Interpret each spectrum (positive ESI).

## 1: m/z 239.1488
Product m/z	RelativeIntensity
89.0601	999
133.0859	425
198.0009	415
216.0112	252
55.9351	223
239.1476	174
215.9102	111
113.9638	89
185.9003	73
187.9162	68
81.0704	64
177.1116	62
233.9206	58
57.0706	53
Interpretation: Likely pentaethylene glycol, OCCOCCOCCOCCOCCO (C10H22O6, [M+H]+). Likely class: Organooxygen compounds. Estimated probability 0.79. Elutes at 12.5 min.
Peaks:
- 57.0706 C4H9+
- 81.0704 C6H9+
- 89.0601 C4H9O2+
- 133.0859 C6H13O3+
- 177.1116 C8H17O4+ loss of C2H6O2
- 239.1476 C10H23O6+ precursor
Possible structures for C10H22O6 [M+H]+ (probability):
- pentaethylene glycol, OCCOCCOCCOCCOCCO 0.79
- none of these 0.21

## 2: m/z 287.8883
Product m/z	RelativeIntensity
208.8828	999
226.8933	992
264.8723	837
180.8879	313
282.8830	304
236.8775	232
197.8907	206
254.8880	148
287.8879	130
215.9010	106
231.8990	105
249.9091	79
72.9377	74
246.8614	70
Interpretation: Reads as inorganic or metal-containing ion. Estimated probability 0.80. Elutes at 12.5 min.

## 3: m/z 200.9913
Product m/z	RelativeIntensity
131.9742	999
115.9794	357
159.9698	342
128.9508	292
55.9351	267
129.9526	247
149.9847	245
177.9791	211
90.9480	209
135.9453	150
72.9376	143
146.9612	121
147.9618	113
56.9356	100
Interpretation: Reads as inorganic or metal-containing ion. Estimated probability 0.80. Elutes at 12.5 min.

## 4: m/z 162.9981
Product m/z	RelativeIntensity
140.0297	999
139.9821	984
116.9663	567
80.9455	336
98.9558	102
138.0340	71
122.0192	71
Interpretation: Reads as inorganic or metal-containing ion. Estimated probability 0.80. Elutes at 12.5 min.

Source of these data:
Mass spectrometer: Q Exactive
Study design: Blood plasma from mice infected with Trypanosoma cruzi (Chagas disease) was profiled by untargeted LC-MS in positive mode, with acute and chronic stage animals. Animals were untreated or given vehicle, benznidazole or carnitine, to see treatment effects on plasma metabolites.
Run type: blank
Method: polar C18, positive mode, Q Exactive
Dataset: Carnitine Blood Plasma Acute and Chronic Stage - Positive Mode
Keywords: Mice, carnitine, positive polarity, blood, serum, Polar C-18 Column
